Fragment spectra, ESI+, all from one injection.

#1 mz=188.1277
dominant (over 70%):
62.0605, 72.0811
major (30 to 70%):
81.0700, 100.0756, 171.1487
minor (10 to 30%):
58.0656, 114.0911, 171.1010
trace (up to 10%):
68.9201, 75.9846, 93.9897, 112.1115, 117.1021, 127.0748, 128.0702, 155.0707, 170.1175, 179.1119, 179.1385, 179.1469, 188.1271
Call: C9H18NO3+; most likely C9H17NO3 as [M+H]+. No structure assigned. (p = 0.89). Eluted at 13.9 min.
Assigned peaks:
- 58.0656 = C3H8N+
- 62.0605 = C2H8NO+
- 72.0811 = C4H10N+
- 81.0700 = C6H9+
- 100.0756 = C5H10NO+ (loss of C4H8O2)
- 112.1115 = C7H14N+ (loss of C2H4O3)
- 114.0911 = C6H12NO+ (loss of C3H6O2)
- 127.0748 = C7H11O2+ (loss of C2H7NO)
- 128.0702 = C6H10NO2+ (loss of C3H8O)
- 170.1175 = C9H16NO2+ (loss of H2O)
- 171.1010 = C9H15O3+ (loss of NH3)
- 188.1271 = precursor

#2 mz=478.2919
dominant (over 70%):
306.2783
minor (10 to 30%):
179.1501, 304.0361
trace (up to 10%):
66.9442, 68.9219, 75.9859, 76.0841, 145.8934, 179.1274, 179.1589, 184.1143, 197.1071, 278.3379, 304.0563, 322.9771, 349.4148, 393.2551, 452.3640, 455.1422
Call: Tentative composition C23H45NO7P+. Likely class: Glycerophospholipids. (p = 0.58). Eluted at 13.9 min.
Assigned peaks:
- 179.1274 = C8H19O4+
- 306.2783 = C20H36NO+
Candidates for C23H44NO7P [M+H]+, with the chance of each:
- GP-NAE 18:2, CCCCCC=CCC=CCCCCCCCC(=O)NCCOP(=O)(O)OCC(O)CO: 44%
- other: 56%

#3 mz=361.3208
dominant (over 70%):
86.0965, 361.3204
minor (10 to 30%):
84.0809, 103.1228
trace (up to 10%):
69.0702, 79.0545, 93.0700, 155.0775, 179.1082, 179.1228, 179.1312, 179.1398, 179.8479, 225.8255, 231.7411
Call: Tentative composition C23H41N2O+. (p = 0.53). Eluted at 13.9 min.
Assigned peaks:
- 69.0702 = C5H9+
- 84.0809 = C5H10N+
- 86.0965 = C5H12N+
- 93.0700 = C7H9+
- 103.1228 = C5H15N2+
- 361.3204 = precursor

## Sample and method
This injection: method: positive ionization, MS/MS, C18 HPLC-HRMS; run type: pooled QC
Study: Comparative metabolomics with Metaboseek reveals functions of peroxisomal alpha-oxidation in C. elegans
Tags: metabolomics, C. elegans, alpha-oxidation, beta-oxidation, peroxisome, comparative
Accession: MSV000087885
